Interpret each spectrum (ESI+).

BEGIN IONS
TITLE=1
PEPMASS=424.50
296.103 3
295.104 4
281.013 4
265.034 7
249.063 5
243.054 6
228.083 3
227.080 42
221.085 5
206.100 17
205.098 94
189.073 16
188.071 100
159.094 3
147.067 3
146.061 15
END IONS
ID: Reads as siloxane background ion. This scan alone may not settle the call. Estimated probability 0.93. Eluted at 6.4 min.

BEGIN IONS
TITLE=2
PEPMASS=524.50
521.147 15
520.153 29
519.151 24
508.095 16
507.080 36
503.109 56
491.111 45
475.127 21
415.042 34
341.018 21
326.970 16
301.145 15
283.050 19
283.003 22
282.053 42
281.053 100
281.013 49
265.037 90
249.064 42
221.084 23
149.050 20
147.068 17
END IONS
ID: Reads as siloxane background ion. This scan alone may not settle the call. Estimated probability 0.93. Eluted at 6.4 min.

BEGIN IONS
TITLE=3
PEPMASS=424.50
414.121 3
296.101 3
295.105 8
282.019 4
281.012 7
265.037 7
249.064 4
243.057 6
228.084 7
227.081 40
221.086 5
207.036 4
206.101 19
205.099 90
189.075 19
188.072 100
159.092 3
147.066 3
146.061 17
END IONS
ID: Reads as siloxane background ion. This scan alone may not settle the call. Estimated probability 0.93. Eluted at 6.4 min.

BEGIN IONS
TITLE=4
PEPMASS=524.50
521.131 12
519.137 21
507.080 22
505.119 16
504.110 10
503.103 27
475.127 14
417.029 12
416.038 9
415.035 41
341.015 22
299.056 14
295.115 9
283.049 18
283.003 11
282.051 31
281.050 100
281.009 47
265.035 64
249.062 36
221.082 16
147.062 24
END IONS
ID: Reads as siloxane background ion. This scan alone may not settle the call. Estimated probability 0.93. Eluted at 6.4 min.

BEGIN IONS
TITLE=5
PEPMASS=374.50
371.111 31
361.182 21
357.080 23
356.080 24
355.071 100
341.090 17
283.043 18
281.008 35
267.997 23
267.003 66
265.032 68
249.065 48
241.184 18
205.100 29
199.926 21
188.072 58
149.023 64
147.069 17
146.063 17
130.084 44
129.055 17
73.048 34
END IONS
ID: Reads as siloxane background ion. This scan alone may not settle the call. Estimated probability 0.93. Eluted at 6.4 min.

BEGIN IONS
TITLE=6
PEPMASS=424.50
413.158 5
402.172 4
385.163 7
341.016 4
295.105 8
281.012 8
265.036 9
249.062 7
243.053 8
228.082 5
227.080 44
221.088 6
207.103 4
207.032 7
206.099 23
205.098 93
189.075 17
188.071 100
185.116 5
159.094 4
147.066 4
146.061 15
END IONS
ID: Reads as siloxane background ion. This scan alone may not settle the call. Estimated probability 0.93. Eluted at 6.4 min.

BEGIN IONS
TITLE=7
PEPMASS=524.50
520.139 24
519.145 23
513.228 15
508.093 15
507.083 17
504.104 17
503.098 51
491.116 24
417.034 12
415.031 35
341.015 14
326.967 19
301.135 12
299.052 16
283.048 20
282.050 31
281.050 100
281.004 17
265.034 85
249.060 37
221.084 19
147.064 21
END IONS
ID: Reads as siloxane background ion. This scan alone may not settle the call. Estimated probability 0.93. Eluted at 6.4 min.

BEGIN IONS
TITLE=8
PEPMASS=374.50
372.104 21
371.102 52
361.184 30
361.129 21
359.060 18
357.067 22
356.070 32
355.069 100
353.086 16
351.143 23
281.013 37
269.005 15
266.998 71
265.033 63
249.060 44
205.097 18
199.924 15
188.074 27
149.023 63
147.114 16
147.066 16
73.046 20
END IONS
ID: Reads as siloxane background ion. This scan alone may not settle the call. Estimated probability 0.93. Eluted at 6.4 min.

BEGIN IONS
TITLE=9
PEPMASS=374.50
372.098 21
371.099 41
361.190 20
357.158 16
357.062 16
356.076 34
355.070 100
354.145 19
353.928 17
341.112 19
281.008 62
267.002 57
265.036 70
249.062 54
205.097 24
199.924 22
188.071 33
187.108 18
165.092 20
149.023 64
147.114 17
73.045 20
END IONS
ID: Reads as siloxane background ion. This scan alone may not settle the call. Estimated probability 0.93. Eluted at 6.4 min.

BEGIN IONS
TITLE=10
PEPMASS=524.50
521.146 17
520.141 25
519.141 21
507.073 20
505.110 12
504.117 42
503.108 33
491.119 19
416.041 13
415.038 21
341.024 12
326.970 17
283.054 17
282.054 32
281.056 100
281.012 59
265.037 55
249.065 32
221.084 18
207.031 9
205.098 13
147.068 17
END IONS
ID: Reads as siloxane background ion. This scan alone may not settle the call. Estimated probability 0.93. Eluted at 6.4 min.

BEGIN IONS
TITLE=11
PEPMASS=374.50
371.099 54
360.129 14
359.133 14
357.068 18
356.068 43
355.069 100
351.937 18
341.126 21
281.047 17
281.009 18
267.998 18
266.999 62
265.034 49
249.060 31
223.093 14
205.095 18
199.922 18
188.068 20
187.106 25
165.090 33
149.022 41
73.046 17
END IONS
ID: Reads as siloxane background ion. This scan alone may not settle the call. Estimated probability 0.93. Eluted at 6.5 min.

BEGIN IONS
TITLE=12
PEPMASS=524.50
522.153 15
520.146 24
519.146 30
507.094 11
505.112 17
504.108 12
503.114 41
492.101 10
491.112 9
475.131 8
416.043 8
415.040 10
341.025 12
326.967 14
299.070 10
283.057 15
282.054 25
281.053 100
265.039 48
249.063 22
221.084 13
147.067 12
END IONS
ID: Reads as siloxane background ion. This scan alone may not settle the call. Estimated probability 0.93. Eluted at 6.5 min.

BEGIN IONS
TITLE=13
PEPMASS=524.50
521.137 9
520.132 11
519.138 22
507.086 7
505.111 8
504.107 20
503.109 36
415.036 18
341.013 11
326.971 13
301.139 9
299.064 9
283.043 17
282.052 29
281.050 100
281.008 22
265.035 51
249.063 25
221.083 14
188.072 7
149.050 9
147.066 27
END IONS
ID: Reads as siloxane background ion. Estimated probability 0.95. Eluted at 6.5 min.

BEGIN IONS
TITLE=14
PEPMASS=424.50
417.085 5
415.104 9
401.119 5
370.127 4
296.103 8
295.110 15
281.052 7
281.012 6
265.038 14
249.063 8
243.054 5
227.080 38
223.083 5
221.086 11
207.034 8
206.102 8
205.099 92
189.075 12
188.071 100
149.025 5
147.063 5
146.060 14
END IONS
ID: Reads as siloxane background ion. This scan alone may not settle the call. Estimated probability 0.93. Eluted at 6.5 min.

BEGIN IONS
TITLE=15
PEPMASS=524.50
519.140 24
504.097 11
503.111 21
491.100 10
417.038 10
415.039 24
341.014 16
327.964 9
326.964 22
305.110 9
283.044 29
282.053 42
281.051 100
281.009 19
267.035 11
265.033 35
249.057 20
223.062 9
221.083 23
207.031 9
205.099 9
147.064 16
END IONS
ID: Reads as siloxane background ion. Estimated probability 0.95. Eluted at 6.5 min.

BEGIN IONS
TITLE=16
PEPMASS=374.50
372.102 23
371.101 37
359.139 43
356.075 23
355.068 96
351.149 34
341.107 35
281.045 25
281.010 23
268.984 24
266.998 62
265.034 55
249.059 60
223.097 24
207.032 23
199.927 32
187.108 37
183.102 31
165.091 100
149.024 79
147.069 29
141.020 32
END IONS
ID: Reads as siloxane background ion. This scan alone may not settle the call. Estimated probability 0.93. Eluted at 6.5 min.

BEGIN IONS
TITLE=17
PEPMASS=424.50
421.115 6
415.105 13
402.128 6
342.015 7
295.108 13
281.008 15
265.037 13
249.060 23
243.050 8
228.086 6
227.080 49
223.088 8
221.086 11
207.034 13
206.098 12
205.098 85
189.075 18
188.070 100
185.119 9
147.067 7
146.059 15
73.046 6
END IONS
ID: Reads as siloxane background ion. This scan alone may not settle the call. Estimated probability 0.93. Eluted at 6.5 min.

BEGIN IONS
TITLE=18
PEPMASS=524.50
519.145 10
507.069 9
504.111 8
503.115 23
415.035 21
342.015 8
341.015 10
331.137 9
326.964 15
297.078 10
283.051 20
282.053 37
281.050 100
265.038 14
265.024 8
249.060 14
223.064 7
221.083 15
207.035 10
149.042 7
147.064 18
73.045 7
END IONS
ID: Reads as siloxane background ion. Estimated probability 0.95. Eluted at 6.5 min.

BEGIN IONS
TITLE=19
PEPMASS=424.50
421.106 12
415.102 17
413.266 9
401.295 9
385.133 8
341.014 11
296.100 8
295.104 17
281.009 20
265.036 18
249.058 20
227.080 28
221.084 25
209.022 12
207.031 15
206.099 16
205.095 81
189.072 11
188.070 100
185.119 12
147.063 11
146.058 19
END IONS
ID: Reads as siloxane background ion. This scan alone may not settle the call. Estimated probability 0.93. Eluted at 6.5 min.

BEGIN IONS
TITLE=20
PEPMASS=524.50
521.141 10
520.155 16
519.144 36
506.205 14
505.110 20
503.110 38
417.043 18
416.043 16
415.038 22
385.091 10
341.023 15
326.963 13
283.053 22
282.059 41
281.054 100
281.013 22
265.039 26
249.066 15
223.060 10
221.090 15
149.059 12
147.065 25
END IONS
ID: Reads as siloxane background ion. This scan alone may not settle the call. Estimated probability 0.93. Eluted at 6.5 min.

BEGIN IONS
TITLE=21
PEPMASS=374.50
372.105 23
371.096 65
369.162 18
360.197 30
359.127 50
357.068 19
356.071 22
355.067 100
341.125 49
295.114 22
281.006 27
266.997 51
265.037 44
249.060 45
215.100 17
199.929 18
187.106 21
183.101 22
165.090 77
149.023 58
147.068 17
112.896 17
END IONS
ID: Reads as siloxane background ion. This scan alone may not settle the call. Estimated probability 0.93. Eluted at 6.5 min.

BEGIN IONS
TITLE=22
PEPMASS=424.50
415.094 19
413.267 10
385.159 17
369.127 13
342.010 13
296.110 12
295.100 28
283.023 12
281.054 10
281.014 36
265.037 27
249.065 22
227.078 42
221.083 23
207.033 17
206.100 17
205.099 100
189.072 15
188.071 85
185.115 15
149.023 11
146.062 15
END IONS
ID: Reads as siloxane background ion. This scan alone may not settle the call. Estimated probability 0.93. Eluted at 6.5 min.

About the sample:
Species: Homo sapiens
Instrument: TripleTOF 5600+
Study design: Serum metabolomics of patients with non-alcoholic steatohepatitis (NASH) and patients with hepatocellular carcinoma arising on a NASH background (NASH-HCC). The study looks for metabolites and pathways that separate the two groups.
Material: serum
Clinical group: NASH without carcinoma
Method: SWATH positive mode
Dataset: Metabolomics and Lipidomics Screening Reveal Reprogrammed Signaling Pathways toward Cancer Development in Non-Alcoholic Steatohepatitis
